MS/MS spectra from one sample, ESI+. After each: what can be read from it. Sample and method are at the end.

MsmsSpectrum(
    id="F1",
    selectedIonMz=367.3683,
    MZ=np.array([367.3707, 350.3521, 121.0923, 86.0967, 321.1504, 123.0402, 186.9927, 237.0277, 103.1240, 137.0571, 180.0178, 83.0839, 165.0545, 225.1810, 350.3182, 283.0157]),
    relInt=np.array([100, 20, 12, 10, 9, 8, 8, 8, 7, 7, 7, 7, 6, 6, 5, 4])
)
Tentative composition C23H47N2O+. A better scan would help confirm this. Retention 5.1 min.

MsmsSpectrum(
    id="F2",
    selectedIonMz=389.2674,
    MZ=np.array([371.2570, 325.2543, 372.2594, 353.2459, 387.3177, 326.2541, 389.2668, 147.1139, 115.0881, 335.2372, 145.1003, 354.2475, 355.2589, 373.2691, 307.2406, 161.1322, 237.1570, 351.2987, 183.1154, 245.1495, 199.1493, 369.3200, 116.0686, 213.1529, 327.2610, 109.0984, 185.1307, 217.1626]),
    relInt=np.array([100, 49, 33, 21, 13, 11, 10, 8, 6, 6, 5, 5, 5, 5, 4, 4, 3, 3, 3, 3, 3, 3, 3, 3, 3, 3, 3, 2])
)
The ion is C24H37O4+. A better scan would help confirm this. (p = 0.92). Retention 4.0 min.
Structure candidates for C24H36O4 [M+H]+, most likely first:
  3,12-Diketocholanic acid, CC(CCC(=O)O)C1CCC2C3CCC4CC(=O)CCC4(C)C3CC(=O)C12C: 0.22
  not listed: 0.78
Annotated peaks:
  145.1003 C11H13+
  307.2406 C23H31+
  325.2543 C23H33O+
  335.2372 C24H31O+
  353.2459 C24H33O2+
  371.2570 C24H35O3+
  389.2668 C24H37O4+ (precursor)

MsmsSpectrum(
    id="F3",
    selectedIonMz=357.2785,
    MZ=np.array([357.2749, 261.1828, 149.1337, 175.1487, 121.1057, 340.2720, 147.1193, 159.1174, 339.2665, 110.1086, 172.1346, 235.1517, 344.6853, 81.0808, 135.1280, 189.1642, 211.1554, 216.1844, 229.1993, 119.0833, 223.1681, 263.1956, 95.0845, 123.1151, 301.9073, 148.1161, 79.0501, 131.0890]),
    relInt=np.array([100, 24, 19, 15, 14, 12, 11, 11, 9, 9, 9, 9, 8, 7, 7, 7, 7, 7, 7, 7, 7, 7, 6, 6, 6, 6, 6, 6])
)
Neutral losses: H2O to 339.2665. Small ions: 159.1174 C12H15+. Retention 3.8 min.

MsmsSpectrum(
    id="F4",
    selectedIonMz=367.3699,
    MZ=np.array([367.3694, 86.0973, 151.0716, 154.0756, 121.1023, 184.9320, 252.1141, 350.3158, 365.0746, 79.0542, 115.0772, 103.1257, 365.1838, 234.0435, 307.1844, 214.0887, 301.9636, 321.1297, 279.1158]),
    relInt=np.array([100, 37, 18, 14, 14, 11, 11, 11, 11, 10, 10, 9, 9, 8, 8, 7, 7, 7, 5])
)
Tentative composition C23H47N2O+. A better scan would help confirm this. Retention 5.1 min.

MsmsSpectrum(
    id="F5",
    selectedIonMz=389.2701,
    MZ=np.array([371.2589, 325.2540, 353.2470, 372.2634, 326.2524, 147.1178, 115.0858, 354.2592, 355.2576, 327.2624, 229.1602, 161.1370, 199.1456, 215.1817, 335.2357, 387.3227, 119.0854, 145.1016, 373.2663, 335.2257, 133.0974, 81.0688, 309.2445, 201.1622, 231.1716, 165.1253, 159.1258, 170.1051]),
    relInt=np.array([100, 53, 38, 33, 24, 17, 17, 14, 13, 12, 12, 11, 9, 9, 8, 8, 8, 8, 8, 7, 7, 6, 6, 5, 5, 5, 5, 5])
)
The ion is C24H37O4+. A better scan would help confirm this. (p = 0.96). Retention 3.9 min.
Structure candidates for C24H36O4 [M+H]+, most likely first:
  3,12-Diketocholanic acid, CC(CCC(=O)O)C1CCC2C3CCC4CC(=O)CCC4(C)C3CC(=O)C12C: 0.10
  3alpha-Hydroxy-12-oxo-5beta-chol-8(14)-en-24-oic Acid, CC(CCC(=O)O)C1CCC2=C3CCC4CC(O)CCC4(C)C3CC(=O)C21C: 0.04
  7,12-Dioxo-5beta-cholan-24-oic acid, CC(CCC(=O)O)C1CCC2C3C(=O)CC4CCCCC4(C)C3CC(=O)C12C: 0.03
  not listed: 0.83
Annotated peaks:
  81.0688 C6H9+
  119.0854 C9H11+
  145.1016 C11H13+
  325.2540 C23H33O+
  335.2357 C24H31O+
  353.2470 C24H33O2+
  371.2589 C24H35O3+

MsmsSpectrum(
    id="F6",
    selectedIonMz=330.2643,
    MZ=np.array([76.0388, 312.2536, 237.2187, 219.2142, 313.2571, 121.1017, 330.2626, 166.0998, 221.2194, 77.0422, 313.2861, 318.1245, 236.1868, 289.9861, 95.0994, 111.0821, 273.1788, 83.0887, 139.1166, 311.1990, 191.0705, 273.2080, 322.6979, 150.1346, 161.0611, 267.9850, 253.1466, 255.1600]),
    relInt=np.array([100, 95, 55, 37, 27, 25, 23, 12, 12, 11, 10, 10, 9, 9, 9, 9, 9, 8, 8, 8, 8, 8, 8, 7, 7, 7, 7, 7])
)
[M+H]+ of C18H35NO4; a weak lead is 3-hydroxyhexadecanoyl glycine, CCCCCCCCCCCCCC(O)CC(=O)NCC(=O)O or something close to it. A better scan would help confirm this. (p = 0.52). Retention 5.0 min.
Structure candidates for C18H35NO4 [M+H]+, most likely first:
  3-hydroxyhexadecanoyl glycine, CCCCCCCCCCCCCC(O)CC(=O)NCC(=O)O: 0.22
  not listed: 0.78
Annotated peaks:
  76.0388 C2H6NO2+
  121.1017 C9H13+
  166.0998 C10H14O2+•
  236.1868 C11H26NO4+
  312.2536 C18H34NO3+
  330.2626 C18H36NO4+ (precursor)

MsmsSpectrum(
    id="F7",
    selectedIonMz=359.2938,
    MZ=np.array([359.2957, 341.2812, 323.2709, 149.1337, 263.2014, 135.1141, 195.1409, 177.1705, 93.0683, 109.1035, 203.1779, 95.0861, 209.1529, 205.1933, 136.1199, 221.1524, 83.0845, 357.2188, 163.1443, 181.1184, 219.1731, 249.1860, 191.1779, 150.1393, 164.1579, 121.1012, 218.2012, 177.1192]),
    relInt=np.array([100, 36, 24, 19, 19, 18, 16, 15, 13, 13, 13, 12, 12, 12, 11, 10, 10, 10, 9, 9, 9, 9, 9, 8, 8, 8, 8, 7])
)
The ion is C24H39O2+. Retention 5.1 min.

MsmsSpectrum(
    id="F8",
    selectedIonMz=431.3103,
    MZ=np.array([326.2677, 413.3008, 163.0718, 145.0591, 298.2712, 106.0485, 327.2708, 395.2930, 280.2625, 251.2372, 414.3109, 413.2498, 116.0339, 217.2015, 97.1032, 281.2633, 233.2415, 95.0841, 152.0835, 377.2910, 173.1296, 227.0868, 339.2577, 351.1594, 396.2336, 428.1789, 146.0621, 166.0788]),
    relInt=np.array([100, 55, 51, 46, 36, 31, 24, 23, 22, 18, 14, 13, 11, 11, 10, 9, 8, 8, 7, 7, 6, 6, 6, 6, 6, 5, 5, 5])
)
Tentative composition C22H43N2O6+. A better scan would help confirm this. (p = 0.80). Retention 4.8 min.
Annotated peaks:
  116.0339 C4H6NO3+
  163.0718 C5H11N2O4+
  251.2372 C17H31O+
  280.2625 C18H34NO+
  326.2677 C19H36NO3+
  377.2910 C20H41O6+
  413.3008 C22H41N2O5+

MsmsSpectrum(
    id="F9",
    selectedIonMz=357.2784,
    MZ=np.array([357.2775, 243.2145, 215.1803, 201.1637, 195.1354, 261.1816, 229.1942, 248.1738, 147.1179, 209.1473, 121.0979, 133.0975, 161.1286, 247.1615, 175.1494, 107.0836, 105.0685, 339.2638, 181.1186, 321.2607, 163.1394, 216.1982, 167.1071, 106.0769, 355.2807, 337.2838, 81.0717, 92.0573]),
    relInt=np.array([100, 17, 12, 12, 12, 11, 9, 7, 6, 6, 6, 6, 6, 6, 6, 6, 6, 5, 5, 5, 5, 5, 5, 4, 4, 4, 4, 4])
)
The ion is C24H37O2+. Retention 3.8 min.

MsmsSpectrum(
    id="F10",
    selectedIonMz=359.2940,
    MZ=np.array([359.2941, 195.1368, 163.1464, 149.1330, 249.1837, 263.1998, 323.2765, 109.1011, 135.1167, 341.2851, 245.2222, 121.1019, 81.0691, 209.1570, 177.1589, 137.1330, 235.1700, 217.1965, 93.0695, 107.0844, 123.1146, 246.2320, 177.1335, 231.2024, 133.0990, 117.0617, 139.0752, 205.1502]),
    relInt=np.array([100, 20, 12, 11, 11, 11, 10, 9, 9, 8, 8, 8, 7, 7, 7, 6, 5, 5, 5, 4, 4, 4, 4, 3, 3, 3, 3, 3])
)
[M+H-H2O]+ of C24H40O3; a weak lead is Lithocholic acid, CC(CCC(=O)O)C1CCC2C3CCC4CC(O)CCC4(C)C3CCC12C or something close to it. (p = 0.56). Retention 5.2 min.
Structure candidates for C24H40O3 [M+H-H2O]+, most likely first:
  CC(CCC(=O)O)C1CCC2C3CCC4(O)CCCCC4(C)C3CCC12C: 0.04
  Lithocholic acid, CC(CCC(=O)O)C1CCC2C3CCC4CC(O)CCC4(C)C3CCC12C: 0.04
  CC(CCC(=O)O)C1CCC2C3CCC4CCCC(O)C4(C)C3CCC12C: 0.03
  not listed: 0.89
Annotated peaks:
  81.0691 C6H9+
  93.0695 C7H9+
  107.0844 C8H11+
  109.1011 C8H13+
  121.1019 C9H13+
  135.1167 C10H15+
  137.1330 C10H17+
  139.0752 C8H11O2+
  149.1330 C11H17+
  195.1368 C12H19O2+
  235.1700 C15H23O2+
  249.1837 C16H25O2+
  263.1998 C17H27O2+
  341.2851 C24H37O+
  359.2941 C24H39O2+ (precursor)

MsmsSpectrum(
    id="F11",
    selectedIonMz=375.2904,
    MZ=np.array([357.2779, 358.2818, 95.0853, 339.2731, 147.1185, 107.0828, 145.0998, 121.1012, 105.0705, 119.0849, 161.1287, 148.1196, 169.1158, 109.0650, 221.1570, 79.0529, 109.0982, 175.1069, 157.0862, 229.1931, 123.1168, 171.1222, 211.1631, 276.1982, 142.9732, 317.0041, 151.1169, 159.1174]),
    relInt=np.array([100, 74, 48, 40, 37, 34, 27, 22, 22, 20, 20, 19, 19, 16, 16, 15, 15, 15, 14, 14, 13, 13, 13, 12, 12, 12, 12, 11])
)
The ion is C24H39O3+. Some main peaks are unassigned, so the spectrum may be mixed. Retention 3.8 min.

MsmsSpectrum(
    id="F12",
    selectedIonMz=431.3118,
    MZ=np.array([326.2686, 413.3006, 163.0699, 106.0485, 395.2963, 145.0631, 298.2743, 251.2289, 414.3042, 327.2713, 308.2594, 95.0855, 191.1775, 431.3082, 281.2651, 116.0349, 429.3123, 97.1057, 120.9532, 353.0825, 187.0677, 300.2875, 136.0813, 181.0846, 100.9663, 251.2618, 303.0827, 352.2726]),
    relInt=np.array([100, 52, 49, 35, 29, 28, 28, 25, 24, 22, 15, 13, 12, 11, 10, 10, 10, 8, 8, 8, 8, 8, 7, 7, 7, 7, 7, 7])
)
Tentative composition C27H43O4+. A better scan would help confirm this. Some main peaks are unassigned, so the spectrum may be mixed. Retention 4.8 min.

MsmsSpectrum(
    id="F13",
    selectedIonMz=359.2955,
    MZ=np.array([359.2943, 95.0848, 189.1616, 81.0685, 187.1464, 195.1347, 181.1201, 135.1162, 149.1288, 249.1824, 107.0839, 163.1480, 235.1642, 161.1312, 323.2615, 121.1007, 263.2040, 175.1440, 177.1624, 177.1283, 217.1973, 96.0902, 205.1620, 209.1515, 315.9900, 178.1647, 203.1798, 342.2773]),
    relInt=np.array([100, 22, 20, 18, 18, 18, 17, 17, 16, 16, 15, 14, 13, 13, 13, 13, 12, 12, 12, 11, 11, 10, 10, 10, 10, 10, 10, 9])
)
The ion is C24H39O2+. A better scan would help confirm this. Retention 5.0 min.

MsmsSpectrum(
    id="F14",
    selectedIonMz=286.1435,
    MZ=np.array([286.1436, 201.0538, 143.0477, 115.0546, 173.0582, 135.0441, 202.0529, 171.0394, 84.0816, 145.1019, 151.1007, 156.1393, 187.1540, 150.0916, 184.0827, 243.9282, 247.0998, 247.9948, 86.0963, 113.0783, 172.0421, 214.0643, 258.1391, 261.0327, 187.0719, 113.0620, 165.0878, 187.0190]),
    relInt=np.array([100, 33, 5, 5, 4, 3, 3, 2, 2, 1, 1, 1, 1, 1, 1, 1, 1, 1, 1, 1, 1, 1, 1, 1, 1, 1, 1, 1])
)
The ion is C17H20NO3+. A better scan would help confirm this. (p = 0.98). Retention 3.8 min.
Annotated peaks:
  84.0816 C5H10N+
  115.0546 C9H7+
  135.0441 C8H7O2+
  145.1019 C11H13+
  201.0538 C12H9O3+
  286.1436 C17H20NO3+ (precursor)

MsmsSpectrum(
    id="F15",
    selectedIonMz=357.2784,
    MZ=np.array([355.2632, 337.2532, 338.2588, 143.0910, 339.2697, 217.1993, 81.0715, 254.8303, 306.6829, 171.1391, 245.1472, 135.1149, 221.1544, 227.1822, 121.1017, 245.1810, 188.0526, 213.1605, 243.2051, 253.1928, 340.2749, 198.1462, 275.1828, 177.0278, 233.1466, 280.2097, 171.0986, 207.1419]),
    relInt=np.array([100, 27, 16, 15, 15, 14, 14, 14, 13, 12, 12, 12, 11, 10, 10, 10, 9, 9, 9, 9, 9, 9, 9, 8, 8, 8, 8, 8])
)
The ion is C24H37O2+. Retention 4.2 min.

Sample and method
Source: Homo sapiens
Instrument: maXis
Run details: extract: methanol-water (1:1); clinical group: healthy; method: reverse phase C18, ESI positive, maXis II; material: feces
Data set: twin study
Tags: fecal, NAFLD, twins
